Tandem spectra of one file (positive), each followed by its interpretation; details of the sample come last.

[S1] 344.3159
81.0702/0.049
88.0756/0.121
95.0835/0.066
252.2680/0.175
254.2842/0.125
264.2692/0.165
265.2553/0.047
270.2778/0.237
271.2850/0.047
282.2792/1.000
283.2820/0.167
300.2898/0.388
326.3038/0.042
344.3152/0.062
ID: C20H42NO3+; most likely C20H41NO3 as [M+H]+. No structure assigned. tR 423 s.

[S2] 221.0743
109.0106/0.139 C6H5S+
119.0865/0.140
121.1001/0.177 C9H13+ loss of C2N2OS
133.0998/0.191 C10H13+ loss of CN2OS
136.0213/0.312 C7H6NS+ loss of C4H7NO
145.1007/0.130 C11H13+ loss of N2OS
150.0358/0.384 C8H8NS+ loss of C3H5NO
161.1296/0.117
177.0480/0.859 C9H9N2S+ loss of C2H4O
187.1112/0.123
203.1413/0.651
204.1434/0.136
219.1742/0.574
221.0736/1.000 C11H13N2OS+ (precursor)
ID: [M+H]+ of C11H12N2OS, probably 2-(4-Morpholinyl)benzothiazole, c1ccc2sc(N3CCOCC3)nc2c1. Likely class: Benzothiazoles. A better scan would help confirm this. Confidence 0.88. tR 307 s.
Chance of each structure for C11H12N2OS [M+H]+: 2-(4-Morpholinyl)benzothiazole, c1ccc2sc(N3CCOCC3)nc2c1 (0.88); other (0.12)

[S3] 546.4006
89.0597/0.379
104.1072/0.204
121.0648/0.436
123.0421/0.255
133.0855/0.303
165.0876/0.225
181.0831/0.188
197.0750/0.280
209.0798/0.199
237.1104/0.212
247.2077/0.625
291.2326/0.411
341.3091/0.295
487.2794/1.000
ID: Ion formula probably C29H56NO8+. tR 458 s.

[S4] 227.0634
80.0506/0.018
92.0497/0.062 C6H6N+
93.0569/0.019
109.0095/0.033 C6H5S+
118.0526/0.019
124.0211/0.339 C6H6NS+
125.0243/0.023
149.0165/0.130 C7H5N2S+ loss of C6H6
150.0230/0.059
151.0256/0.014
194.0836/0.064 C13H10N2+•
200.0534/0.016
227.0634/1.000 C13H11N2S+ (precursor)
ID: [M+H]+ of C13H10N2S; best candidate, uncertain: N-phenyl-1,3-benzothiazol-2-amine, c1ccc(Nc2nc3ccccc3s2)cc1. Confidence 0.56. tR 369 s.
Chance of each structure for C13H10N2S [M+H]+: N-phenyl-1,3-benzothiazol-2-amine, c1ccc(Nc2nc3ccccc3s2)cc1 (0.56); other (0.44)

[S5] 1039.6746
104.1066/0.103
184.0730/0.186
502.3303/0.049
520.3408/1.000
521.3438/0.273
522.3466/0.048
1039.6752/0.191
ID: Ion formula probably C52H101N2O14P2+. Much of the strong signal is not assigned to this ion. tR 409 s.

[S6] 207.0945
109.0101/0.074 C6H5S+ loss of C5H10N2
124.0222/0.101
135.0134/0.079
136.0194/0.172
150.0238/1.000 C7H6N2S+•
151.0315/0.945 C7H7N2S+ loss of C4H8
163.0319/0.766 C8H7N2S+ loss of C3H8
164.0347/0.074
165.9763/0.169
166.9845/0.810
178.0555/0.193 C9H10N2S+•
179.0623/0.912 C9H11N2S+ loss of C2H4
180.0655/0.123
207.0945/0.789 C11H15N2S+ (precursor)
ID: [M+H]+ of C11H14N2S; best candidate, uncertain: N,N-diethyl-1,3-benzothiazol-2-amine, CCN(CC)c1nc2ccccc2s1. Confidence 0.66. tR 271 s.
Chance of each structure for C11H14N2S [M+H]+: N,N-diethyl-1,3-benzothiazol-2-amine, CCN(CC)c1nc2ccccc2s1 (0.66); other (0.34)

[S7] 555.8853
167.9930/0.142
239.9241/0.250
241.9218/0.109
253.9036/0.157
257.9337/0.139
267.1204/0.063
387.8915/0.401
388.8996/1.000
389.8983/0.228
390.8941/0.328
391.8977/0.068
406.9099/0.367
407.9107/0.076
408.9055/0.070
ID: Reads as inorganic or metal-containing ion. Confidence 0.80. tR 266 s.

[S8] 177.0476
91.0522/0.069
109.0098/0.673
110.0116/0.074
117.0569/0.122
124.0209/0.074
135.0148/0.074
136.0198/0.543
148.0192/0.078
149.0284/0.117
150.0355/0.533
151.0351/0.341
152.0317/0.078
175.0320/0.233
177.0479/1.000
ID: Ion formula C9H9N2S+; adduct and structure open. May be an in-source fragment. tR 281 s.

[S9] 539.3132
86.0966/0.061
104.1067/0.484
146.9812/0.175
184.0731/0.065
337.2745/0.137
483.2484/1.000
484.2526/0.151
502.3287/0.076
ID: Precursor loses C4H8 to 483.2484. By mass alone: 104.1067 C5H14NO+, 86.0966 C5H12N+. Commonly read as 104.1067 (choline), though other structures fit. tR 409 s.

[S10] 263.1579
151.0319/1.000 C7H7N2S+
152.0349/0.068
153.0281/0.043
163.0339/0.057
207.0940/0.804 C11H15N2S+ loss of C4H8
208.0986/0.064
209.0893/0.051
263.1568/0.738 C15H23N2S+ (precursor)
ID: [M+H]+ of C15H22N2S; best candidate, uncertain: N,N-dibutyl-1,3-benzothiazol-2-amine, CCCCN(CCCC)c1nc2ccccc2s1. Likely class: Benzothiazoles. Confidence 0.52. tR 436 s.
Chance of each structure for C15H22N2S [M+H]+: N,N-dibutyl-1,3-benzothiazol-2-amine, CCCCN(CCCC)c1nc2ccccc2s1 (0.52); N,N-bis(2-methylpropyl)-1,3-benzothiazol-2-amine, CC(C)CN(CC(C)C)c1nc2ccccc2s1 (0.04); other (0.44)

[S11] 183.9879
108.0023/0.291 C6H4S+•
122.0054/0.313 C6H4NS+ loss of CH2OS
130.0392/0.078
138.9668/0.072
165.9772/1.000 C7H4NS2+ loss of H2O
166.9818/0.151
167.9736/0.064
ID: [M+H]+ of C7H5NOS2; best candidate, uncertain: 2-hydroxysulfanyl-1,3-benzothiazole, OSc1nc2ccccc2s1. Confidence 0.60. tR 264 s.
Chance of each structure for C7H5NOS2 [M+H]+: 2-hydroxysulfanyl-1,3-benzothiazole, OSc1nc2ccccc2s1 (0.60); other (0.40)

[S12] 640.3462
106.0645/0.096 C7H8N+
137.0572/0.084
181.0851/0.103 C10H13O3+
188.0910/0.393 C8H14NO4+
197.0782/0.130
209.0779/0.109
220.0367/0.100 C7H11NO5P+
294.0765/0.094
323.1479/0.121 C17H23O6+
337.2749/1.000 C24H35N+•
338.2774/0.225
538.2930/0.209
556.3010/0.379 C28H47NO8P+ loss of CH8O4
557.3101/0.136 C28H48NO8P+•
ID: Tentatively CCCCCC=CCC=CCCCCCCCC(=O)OCC(O)COP(=O)(O)OCCNCC1(O)OCC(O)C(O)C1O or a related isomer (C29H54NO12P, [M+H]+). Confidence 0.51. tR 399 s.
Chance of each structure for C29H54NO12P [M+H]+: CCCCCC=CCC=CCCCCCCCC(=O)OCC(O)COP(=O)(O)OCCNCC1(O)OCC(O)C(O)C1O (0.44); CCCCCC=CCC=CCCCCCCCC(=O)OC(CO)COP(=O)(O)OCCNCC1(O)OCC(O)C(O)C1O (0.27); Hexosyl LPE 18:2, CCCCCC=CCC=CCCCCCCCC(=O)OC(CO)COP(=O)(O)OCCNC1OC(CO)C(O)C(O)C1O (0.06); other (0.23)

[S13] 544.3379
104.1077/0.167
123.0404/0.149
137.0562/0.065 C6H10NaO2+
146.9813/0.118 C2H5NaO4P+
179.0695/0.066 C10H11O3+
195.0981/0.069 C9H16NaO3+
197.0760/0.124
209.0769/0.113 C9H14NaO4+
267.1194/0.067
339.2904/0.077
485.2631/1.000 C23H43NaO7P+ loss of C3H9N
486.2700/0.148
541.3214/0.074
544.3346/0.092 C26H52NNaO7P+ (precursor)
ID: Likely the lipid LPC 18:1 (C26H52NO7P, [M+Na]+). Confidence 0.83. tR 434 s.

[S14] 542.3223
86.0967/0.089 C5H12N+
104.1065/0.479 C5H14NO+
105.1100/0.040
146.9813/0.219 C2H5NaO4P+
184.0728/0.554
337.2743/0.132 C24H35N+•
483.2484/1.000
484.2521/0.253
485.2527/0.046
542.3217/0.141
ID: Ion formula C26H50NNaO7P+; adduct and structure open. Confidence 0.99. tR 410 s.

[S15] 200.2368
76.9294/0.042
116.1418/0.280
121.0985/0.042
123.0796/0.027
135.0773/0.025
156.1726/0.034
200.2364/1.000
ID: Ion formula C13H30N+; adduct and structure open. A better scan would help confirm this. tR 314 s.

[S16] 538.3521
104.1058/0.230 C5H14NO+
123.0400/0.081
124.9986/0.128 C2H6O4P+
153.0195/0.076
181.0800/0.068
184.0733/1.000 C5H15NO4P+
193.0866/0.074
209.0787/0.146
267.1237/0.064
293.1383/0.099 C16H21O5+
295.1551/0.103
311.1449/0.067
520.3353/0.065
538.3452/0.100 C26H53NO8P+ (precursor)
ID: Ion formula probably C26H53NO8P+. Confidence 0.81. tR 355 s.

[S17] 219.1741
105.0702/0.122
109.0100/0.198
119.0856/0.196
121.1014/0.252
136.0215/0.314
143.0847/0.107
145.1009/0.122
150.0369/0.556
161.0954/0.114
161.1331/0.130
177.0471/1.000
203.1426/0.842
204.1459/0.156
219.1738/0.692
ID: By mass alone: 145.1009 C11H13+, 119.0856 C9H11+. tR 309 s.

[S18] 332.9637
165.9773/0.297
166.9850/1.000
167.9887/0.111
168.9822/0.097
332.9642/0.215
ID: Reads as inorganic or metal-containing ion. Confidence 0.80. tR 394 s.

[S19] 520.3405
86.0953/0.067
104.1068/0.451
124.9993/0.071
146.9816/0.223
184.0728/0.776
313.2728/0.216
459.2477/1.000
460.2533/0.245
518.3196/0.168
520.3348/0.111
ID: Ion formula C26H51NO7P+; adduct and structure open. tR 420 s.

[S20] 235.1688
81.0697/0.041 C6H9+
105.0702/0.048 C8H9+
107.0486/0.078 C7H7O+
123.0433/0.059
137.0946/0.070 C9H13O+ loss of C6H10O
149.0955/0.042 C10H13O+ loss of C5H10O
151.0720/0.046
179.1062/1.000 C11H15O2+ loss of C4H8
180.1084/0.135
219.1345/0.052
235.1687/0.898 C15H23O2+ (precursor)
ID: [M+H]+ of C15H22O2, probably 3,5-Ditert-butyl-4-hydroxybenzaldehyde, CC(C)(C)c1cc(C=O)cc(C(C)(C)C)c1O. Confidence 0.90. tR 420 s.
Chance of each structure for C15H22O2 [M+H]+: 3,5-Ditert-butyl-4-hydroxybenzaldehyde, CC(C)(C)c1cc(C=O)cc(C(C)(C)C)c1O (0.90); 3,5-Di-tert-butylsalicylaldehyde, CC(C)(C)c1cc(C=O)c(O)c(C(C)(C)C)c1 (0.05); other (0.05)

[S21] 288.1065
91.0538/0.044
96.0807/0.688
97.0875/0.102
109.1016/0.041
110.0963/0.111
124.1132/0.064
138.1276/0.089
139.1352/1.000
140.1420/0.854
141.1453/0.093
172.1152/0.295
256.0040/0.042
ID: By mass alone: 110.0963 C7H12N+, 96.0807 C6H10N+. tR 404 s.

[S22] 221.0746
107.0499/0.050
109.0081/0.195
117.0565/0.100 C8H7N+•
121.1006/0.057 C9H13+ loss of C2N2OS
123.0787/0.050
136.0206/0.222 C7H6NS+ loss of C4H7NO
149.0225/0.048
150.0353/0.392
151.0372/0.079
177.0476/0.649 C9H9N2S+ loss of C2H4O
207.0276/0.049
209.0164/0.066
221.0739/1.000 C11H13N2OS+ (precursor)
ID: Tentatively 2-(4-Morpholinyl)benzothiazole, c1ccc2sc(N3CCOCC3)nc2c1 or a related isomer (C11H12N2OS, [M+H]+). The call may need more than this one scan. Confidence 0.56. tR 391 s.
Chance of each structure for C11H12N2OS [M+H]+: 2-(4-Morpholinyl)benzothiazole, c1ccc2sc(N3CCOCC3)nc2c1 (0.40); other (0.60)

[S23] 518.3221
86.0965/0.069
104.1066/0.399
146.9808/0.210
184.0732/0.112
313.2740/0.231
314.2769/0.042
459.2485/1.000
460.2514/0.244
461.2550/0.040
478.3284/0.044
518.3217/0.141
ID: Ion formula C24H50NNaO7P+; adduct and structure open. tR 422 s.

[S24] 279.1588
121.0271/0.051 C7H5O2+
123.0799/0.057 C8H11O+
149.0231/1.000 C8H5O3+
150.0262/0.132
165.9782/0.180
167.9935/0.097
201.0460/0.077
ID: C16H23O4+; most likely C16H22O4 as [M+H]+. No structure assigned. Confidence 0.89. tR 447 s.
Chance of each structure for C16H22O4 [M+H]+: Dibutyl phthalate, CCCCOC(=O)c1ccccc1C(=O)OCCCC (0.23); Diisobutyl phthalate, CC(C)COC(=O)c1ccccc1C(=O)OCC(C)C (0.06); Octyl hydrogen phthalate, CCCCCCCCOC(=O)c1ccccc1C(=O)O (0.05); 2-O-butan-2-yl 1-O-butyl benzene-1,2-dicarboxylate, CCCCOC(=O)c1ccccc1C(=O)OC(C)CC (0.05); Butyl isobutyl phthalate, CCCCOC(=O)c1ccccc1C(=O)OCC(C)C (0.03); other (0.58)

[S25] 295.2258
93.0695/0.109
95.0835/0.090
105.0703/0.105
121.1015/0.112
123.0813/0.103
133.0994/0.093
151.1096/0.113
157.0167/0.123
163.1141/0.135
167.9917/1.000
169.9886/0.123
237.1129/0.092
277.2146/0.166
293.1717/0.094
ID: Precursor loses H2O to 277.2146. By mass alone: 93.0695 C7H9+. tR 313 s.

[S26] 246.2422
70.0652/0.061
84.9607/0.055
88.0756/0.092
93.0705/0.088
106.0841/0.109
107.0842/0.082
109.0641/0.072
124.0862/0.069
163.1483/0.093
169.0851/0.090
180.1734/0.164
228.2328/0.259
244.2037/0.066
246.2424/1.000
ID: Ion formula C14H32NO2+; adduct and structure open. A better scan would help confirm this. tR 306 s.

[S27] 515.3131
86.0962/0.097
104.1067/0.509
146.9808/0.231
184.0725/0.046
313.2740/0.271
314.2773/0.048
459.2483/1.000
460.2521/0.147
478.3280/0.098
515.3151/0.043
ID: Precursor loses C4H8 to 459.2483. By mass alone: 104.1067 C5H14NO+, 86.0962 C5H12N+. Commonly read as 104.1067 (choline), though other structures fit. tR 422 s.

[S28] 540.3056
86.0964/0.049 C5H12N+
104.1066/0.423 C5H14NO+
123.0406/0.074
137.0566/0.041 C6H10NaO2+
146.9808/0.243 C2H5NaO4P+
295.1468/0.047
335.2592/0.096
481.2317/1.000 C23H39NaO7P+ loss of C3H9N
482.2364/0.211
483.2329/0.041
540.3021/0.132 C26H48NNaO7P+ (precursor)
ID: C26H48NNaO7P+; most likely C26H48NO7P as [M+Na]+. No structure assigned. Confidence 0.94. tR 391 s.

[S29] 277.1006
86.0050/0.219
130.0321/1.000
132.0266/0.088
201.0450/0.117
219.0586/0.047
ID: Ranked ion formulas (unconfirmed): C14H17N2O2S+ (score 0.70, explains 44%). Top candidate: [M+H]+ of C14H16N2O2S. Under C14H17N2O2S+: main product ions: 219.0586 C11H11N2OS+, 130.0321 C5H8NOS+, 86.0050 C3H4NS+. tR 300 s.

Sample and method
Source given for the study: food metagenome
Instrument: maXis
Preparation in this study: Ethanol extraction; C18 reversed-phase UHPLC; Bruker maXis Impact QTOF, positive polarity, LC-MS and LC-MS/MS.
Study design: Untargeted metabolomics of food samples from an Amazonian community along an urbanization gradient, compared with foods from a New York setting. Foods were extracted in ethanol and profiled by LC-MS/MS; no intervention design.
Sample metadata: setting: Amazon food; method: C18 RP-UHPLC, maXis Impact, positive mode; material: food; extract: ethanol; food: Traditional cake
Study: UrbanizationGradient Foods
Tags: food, amazon
